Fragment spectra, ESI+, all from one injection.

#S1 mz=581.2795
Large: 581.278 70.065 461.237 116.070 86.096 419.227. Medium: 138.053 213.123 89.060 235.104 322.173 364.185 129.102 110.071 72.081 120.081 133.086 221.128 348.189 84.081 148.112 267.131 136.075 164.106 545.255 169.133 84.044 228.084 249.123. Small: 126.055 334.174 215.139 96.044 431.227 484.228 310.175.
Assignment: C25H42N4NaO10+; most likely C25H42N4O10 as [M+Na]+. No structure assigned. Retention time: 2.3 min.
Annotated peaks: 70.065 C4H8N+; 72.081 C4H10N+; 84.044 C4H6NO+; 84.081 C5H10N+; 86.096 C5H12N+; 89.060 C4H9O2+; 96.044 C5H6NO+; 110.071 C5H8N3+; 116.070 C5H10NO2+; 120.081 C8H10N+; 126.055 C6H8NO2+; 129.102 C6H13N2O+; 136.075 C8H10NO+; 148.112 C10H14N+; 169.133 C9H17N2O+; 213.123 C10H17N2O3+; 221.128 C12H17N2O2+; 249.123 C13H17N2O3+; 322.173 C14H25N3NaO4+; 348.189 C16H27N3NaO4+; 419.227 C19H32N4NaO5+ (loss of C6H10O5); 581.278 C25H42N4NaO10+ (precursor)

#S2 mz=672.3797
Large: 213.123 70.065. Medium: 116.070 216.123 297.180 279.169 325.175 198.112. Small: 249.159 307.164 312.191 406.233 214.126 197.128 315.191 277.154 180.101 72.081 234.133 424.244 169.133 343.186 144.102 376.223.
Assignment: C31H54N5O11+; most likely C31H53N5O11 as [M+H]+. No structure assigned. This ion alone may not settle the call. Retention time: 2.4 min.
Annotated peaks: 70.065 C4H8N+; 116.070 C5H10NO2+; 198.112 C10H16NO3+; 213.123 C10H17N2O3+; 216.123 C10H18NO4+; 249.159 C14H21N2O2+; 279.169 C15H23N2O3+; 297.180 C15H25N2O4+; 307.164 C16H23N2O4+; 312.191 C15H26N3O4+; 325.175 C16H25N2O5+

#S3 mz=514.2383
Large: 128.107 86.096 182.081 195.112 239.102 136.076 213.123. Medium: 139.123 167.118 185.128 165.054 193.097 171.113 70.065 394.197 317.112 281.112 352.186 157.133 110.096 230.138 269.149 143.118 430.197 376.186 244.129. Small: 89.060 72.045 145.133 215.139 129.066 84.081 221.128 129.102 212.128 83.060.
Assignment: C23H36N3O10+; most likely C23H35N3O10 as [M+H]+. No structure assigned. Retention time: 2.4 min.
Annotated peaks: 70.065 C4H8N+; 72.045 C3H6NO+; 84.081 C5H10N+; 86.096 C5H12N+; 89.060 C4H9O2+; 110.096 C7H12N+; 128.107 C7H14NO+; 129.066 C5H9N2O2+; 136.076 C8H10NO+; 139.123 C8H15N2+; 143.118 C7H15N2O+; 145.133 C7H17N2O+; 157.133 C8H17N2O+; 165.054 C9H9O3+; 167.118 C9H15N2O+; 171.113 C8H15N2O2+; 182.081 C9H12NO3+; 185.128 C9H17N2O2+; 193.097 C10H13N2O2+; 195.112 C10H15N2O2+; 213.123 C10H17N2O3+; 215.139 C10H19N2O3+; 230.138 C11H20NO4+; 239.102 C11H15N2O4+; 244.129 C10H18N3O4+; 269.149 C13H21N2O4+; 281.112 C13H17N2O5+; 352.186 C17H26N3O5+ (loss of C6H10O5); 376.186 C19H26N3O5+ (loss of C4H10O5); 394.197 C19H28N3O6+ (loss of C4H8O4); 430.197 C22H28N3O6+ (loss of CH8O4)

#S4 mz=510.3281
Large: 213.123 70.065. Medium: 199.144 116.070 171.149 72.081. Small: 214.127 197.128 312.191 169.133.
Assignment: [M+H]+ of C25H43N5O6; a weak lead is CC(C)C(N)C(=O)NC(C(=O)NC(C(=O)N1CCCC1C(=O)N1CCCC1C(=O)O)C(C)C)C(C)C or something close to it. Class: Polypeptides. Retention time: 2.4 min.
Annotated peaks: 70.065 C4H8N+; 72.081 C4H10N+; 116.070 C5H10NO2+; 171.149 C9H19N2O+; 199.144 C10H19N2O2+; 213.123 C10H17N2O3+
Candidates for C25H43N5O6 [M+H]+, with the chance of each: CC(C)C(N)C(=O)NC(C(=O)NC(C(=O)N1CCCC1C(=O)N1CCCC1C(=O)O)C(C)C)C(C)C, p=66%; not listed, p=34%

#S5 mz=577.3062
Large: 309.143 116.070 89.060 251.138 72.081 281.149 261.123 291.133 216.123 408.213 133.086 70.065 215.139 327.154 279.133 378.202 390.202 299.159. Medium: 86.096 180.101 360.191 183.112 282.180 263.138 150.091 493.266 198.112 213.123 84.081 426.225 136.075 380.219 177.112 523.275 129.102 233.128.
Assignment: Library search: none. No confident formula. Mass differences fit 3 H2O to 523.275. Fragments with one fitting formula: 116.070 C5H10NO2+, 89.060 C4H9O2+, 86.096 C5H12N+, 84.081 C5H10N+, 72.081 C4H10N+, 70.065 C4H8N+. Possible markers: 89.060 (polyethylene glycol unit), 86.096 (leucine or isoleucine immonium), 70.065 (proline immonium). Retention time: 2.4 min.

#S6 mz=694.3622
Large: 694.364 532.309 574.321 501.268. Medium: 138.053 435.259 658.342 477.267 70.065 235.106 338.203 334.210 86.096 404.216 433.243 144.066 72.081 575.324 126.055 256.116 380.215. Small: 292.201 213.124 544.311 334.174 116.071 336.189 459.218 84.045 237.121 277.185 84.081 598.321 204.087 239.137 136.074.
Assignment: C31H53N5NaO11+; most likely C31H53N5O11 as [M+Na]+. No structure assigned. Retention time: 2.5 min.
Annotated peaks: 70.065 C4H8N+; 72.081 C4H10N+; 84.045 C4H6NO+; 84.081 C5H10N+; 86.096 C5H12N+; 116.071 C5H10NO2+; 126.055 C6H8NO2+; 138.053 C5H9NNaO2+; 144.066 C6H10NO3+; 235.106 C10H16N2NaO3+; 237.121 C10H18N2NaO3+; 239.137 C10H20N2NaO3+; 292.201 C16H26N3O2+; 459.218 C20H36NaO10+; 694.364 C31H53N5NaO11+ (precursor)

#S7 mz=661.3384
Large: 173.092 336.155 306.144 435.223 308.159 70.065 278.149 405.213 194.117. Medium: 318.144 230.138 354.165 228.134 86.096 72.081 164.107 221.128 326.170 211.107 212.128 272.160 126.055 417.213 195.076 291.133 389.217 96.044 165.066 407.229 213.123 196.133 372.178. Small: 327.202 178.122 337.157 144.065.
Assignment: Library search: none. No confident formula. Fragments with one fitting formula: 173.092 C7H13N2O3+, 86.096 C5H12N+, 72.081 C4H10N+, 70.065 C4H8N+. Possible markers: 86.096 (leucine or isoleucine immonium), 70.065 (proline immonium). Retention time: 2.5 min.

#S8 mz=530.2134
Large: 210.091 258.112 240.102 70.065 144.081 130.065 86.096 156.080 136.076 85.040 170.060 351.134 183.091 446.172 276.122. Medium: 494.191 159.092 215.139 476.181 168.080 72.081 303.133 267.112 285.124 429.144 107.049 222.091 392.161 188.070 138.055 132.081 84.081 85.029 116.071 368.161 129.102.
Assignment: C26H32N3O9+; most likely C26H31N3O9 as [M+H]+. No structure assigned. Retention time: 2.5 min.
Annotated peaks: 70.065 C4H8N+; 72.081 C4H10N+; 84.081 C5H10N+; 85.029 C4H5O2+; 85.040 C3H5N2O+; 86.096 C5H12N+; 107.049 C7H7O+; 116.071 C5H10NO2+; 129.102 C6H13N2O+; 130.065 C9H8N+; 132.081 C9H10N+; 136.076 C8H10NO+; 138.055 C7H8NO2+; 144.081 C10H10N+; 156.080 C11H10N+; 159.092 C10H11N2+; 168.080 C12H10N+; 170.060 C11H8NO+; 183.091 C12H11N2+; 188.070 C11H10NO2+; 210.091 C14H12NO+; 215.139 C10H19N2O3+; 222.091 C15H12NO+; 240.102 C15H14NO2+; 258.112 C15H16NO3+; 267.112 C16H15N2O2+; 276.122 C15H18NO4+; 285.124 C16H17N2O3+; 303.133 C16H19N2O4+; 351.134 C20H19N2O4+ (loss of C6H13NO5); 368.161 C20H22N3O4+ (loss of C6H10O5); 392.161 C22H22N3O4+ (loss of C4H10O5); 429.144 C25H21N2O5+ (loss of CH11NO4); 446.172 C25H24N3O5+ (loss of CH8O4); 476.181 C26H26N3O6+ (loss of 3 H2O); 494.191 C26H28N3O7+ (loss of 2 H2O)
Candidates for C26H31N3O9 [M+H]+, with the chance of each: NC(Cc1cn(C2OC(CO)C(O)C(O)C2O)c2ccccc12)C(=O)NC(Cc1ccc(O)cc1)C(=O)O (in silico), p=6%; NC(Cc1c(C2OC(CO)C(O)C(O)C2O)[nH]c2ccccc12)C(=O)NC(Cc1ccc(O)cc1)C(=O)O (in silico), p=5%; not listed, p=89%

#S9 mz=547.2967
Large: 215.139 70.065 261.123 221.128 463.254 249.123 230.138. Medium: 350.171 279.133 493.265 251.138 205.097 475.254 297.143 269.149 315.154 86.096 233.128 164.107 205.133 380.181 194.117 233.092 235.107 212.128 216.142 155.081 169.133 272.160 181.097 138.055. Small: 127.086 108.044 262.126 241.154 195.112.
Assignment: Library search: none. No confident formula. Mass differences fit 3 H2O to 493.265. Fragments with one fitting formula: 86.096 C5H12N+, 70.065 C4H8N+. Possible markers: 70.065 (proline immonium). Retention time: 2.5 min.

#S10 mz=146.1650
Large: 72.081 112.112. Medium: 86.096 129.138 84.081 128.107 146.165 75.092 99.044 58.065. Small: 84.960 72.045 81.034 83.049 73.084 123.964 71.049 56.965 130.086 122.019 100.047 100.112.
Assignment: [M+H]+ of C7H19N3, probably spermidine, NCCCCNCCCN. Class: Organonitrogen compounds. A better scan would help confirm this. Retention time: 2.5 min.
Annotated peaks: 58.065 C3H8N+ (loss of C4H12N2); 72.081 C4H10N+ (loss of C3H10N2); 75.092 C3H11N2+ (loss of C4H9N); 86.096 C5H12N+ (loss of C2H8N2); 129.138 C7H17N2+ (loss of NH3); 146.165 C7H20N3+ (precursor)
Candidates for C7H19N3 [M+H]+, with the chance of each: spermidine, NCCCCNCCCN, p=88%; not listed, p=12%

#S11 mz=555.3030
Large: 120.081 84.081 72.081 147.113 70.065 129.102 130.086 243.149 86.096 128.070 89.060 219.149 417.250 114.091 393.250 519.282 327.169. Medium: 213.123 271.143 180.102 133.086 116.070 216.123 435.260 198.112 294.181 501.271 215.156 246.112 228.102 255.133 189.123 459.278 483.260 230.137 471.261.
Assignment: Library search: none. No confident formula. Mass differences fit 2 H2O to 519.282, 3 H2O to 501.271, C6H10O5 to 393.250. Fragments with one fitting formula: 147.113 C6H15N2O2+, 120.081 C8H10N+, 116.070 C5H10NO2+, 89.060 C4H9O2+, 86.096 C5H12N+, 84.081 C5H10N+, 72.081 C4H10N+, 70.065 C4H8N+. Possible markers: 120.081 (phenylalanine immonium), 89.060 (polyethylene glycol unit), 86.096 (leucine or isoleucine immonium). Retention time: 2.5 min.

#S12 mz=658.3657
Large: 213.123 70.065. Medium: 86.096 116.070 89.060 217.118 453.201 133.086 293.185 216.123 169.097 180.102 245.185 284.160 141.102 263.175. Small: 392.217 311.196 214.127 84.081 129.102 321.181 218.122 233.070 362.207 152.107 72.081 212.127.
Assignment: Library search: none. No confident formula. Fragments with one fitting formula: 116.070 C5H10NO2+, 89.060 C4H9O2+, 86.096 C5H12N+, 70.065 C4H8N+. Possible markers: 86.096 (leucine or isoleucine immonium), 70.065 (proline immonium). Retention time: 2.6 min.

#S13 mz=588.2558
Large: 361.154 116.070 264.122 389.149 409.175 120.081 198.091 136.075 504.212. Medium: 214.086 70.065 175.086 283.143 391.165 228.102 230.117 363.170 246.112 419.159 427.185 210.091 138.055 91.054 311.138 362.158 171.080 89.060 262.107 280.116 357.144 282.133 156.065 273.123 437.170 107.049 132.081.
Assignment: C29H38N3O10+; most likely C29H37N3O10 as [M+H]+. No structure assigned. Class: Carboxylic acids and derivatives. Retention time: 2.6 min.
Annotated peaks: 70.065 C4H8N+; 89.060 C4H9O2+; 91.054 C7H7+; 107.049 C7H7O+; 116.070 C5H10NO2+; 120.081 C8H10N+; 132.081 C9H10N+; 136.075 C8H10NO+; 138.055 C7H8NO2+; 156.065 C7H10NO3+; 171.080 C12H11O+; 175.086 C10H11N2O+; 198.091 C13H12NO+; 210.091 C14H12NO+; 214.086 C13H12NO2+; 228.102 C14H14NO2+; 230.117 C14H16NO2+; 246.112 C14H16NO3+; 262.107 C14H16NO4+; 264.122 C14H18NO4+; 273.123 C15H17N2O3+; 280.116 C14H18NO5+; 282.133 C14H20NO5+; 283.143 C17H19N2O2+; 311.138 C18H19N2O3+; 357.144 C19H21N2O5+; 361.154 C22H21N2O3+; 363.170 C22H23N2O3+; 391.165 C23H23N2O4+ (loss of C6H15NO6); 409.175 C23H25N2O5+ (loss of C6H13NO5); 419.159 C21H25NO8+•; 427.185 C23H27N2O6+ (loss of C6H11NO4); 437.170 C24H25N2O6+ (loss of C5H13NO4); 504.212 C28H30N3O6+ (loss of CH8O4)
Candidates for C29H37N3O10 [M+H]+, with the chance of each: O=C(NC(Cc1ccc(O)cc1)C(=O)N1CCCC1C(=O)O)C(Cc1ccccc1)NCC(=O)C(O)C(O)C(O)CO (in silico), p=11%; not listed, p=89%

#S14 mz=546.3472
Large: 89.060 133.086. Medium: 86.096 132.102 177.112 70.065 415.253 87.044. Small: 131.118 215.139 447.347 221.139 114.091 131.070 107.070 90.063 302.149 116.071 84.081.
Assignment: Best ion formula, uncertain: C24H52NO12+. A better scan would help confirm this. Retention time: 2.6 min.
Annotated peaks: 87.044 C4H7O2+; 89.060 C4H9O2+; 177.112 C8H17O4+; 415.253 C18H39O10+ (loss of C6H13NO2)

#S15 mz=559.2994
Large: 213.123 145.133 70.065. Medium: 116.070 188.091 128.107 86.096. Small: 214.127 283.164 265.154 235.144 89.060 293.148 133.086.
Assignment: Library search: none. Ranked ion formulas (unconfirmed): C30H43N2O8+ (score 0.10, explains 96%). Fragments with one fitting formula: 116.070 C5H10NO2+, 86.096 C5H12N+, 70.065 C4H8N+. Possible markers: 70.065 (proline immonium). Retention time: 2.6 min.

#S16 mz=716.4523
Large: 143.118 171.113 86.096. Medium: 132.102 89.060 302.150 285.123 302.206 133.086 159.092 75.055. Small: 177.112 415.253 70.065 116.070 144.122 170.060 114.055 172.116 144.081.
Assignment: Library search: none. No confident formula. Fragments with one fitting formula: 159.092 C10H11N2+, 89.060 C4H9O2+, 86.096 C5H12N+, 75.055 C2H7N2O+. Possible markers: 89.060 (polyethylene glycol unit), 86.096 (leucine or isoleucine immonium). Retention time: 2.6 min.

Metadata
Sample origin: Homo sapiens
Instrument: Q Exactive
Study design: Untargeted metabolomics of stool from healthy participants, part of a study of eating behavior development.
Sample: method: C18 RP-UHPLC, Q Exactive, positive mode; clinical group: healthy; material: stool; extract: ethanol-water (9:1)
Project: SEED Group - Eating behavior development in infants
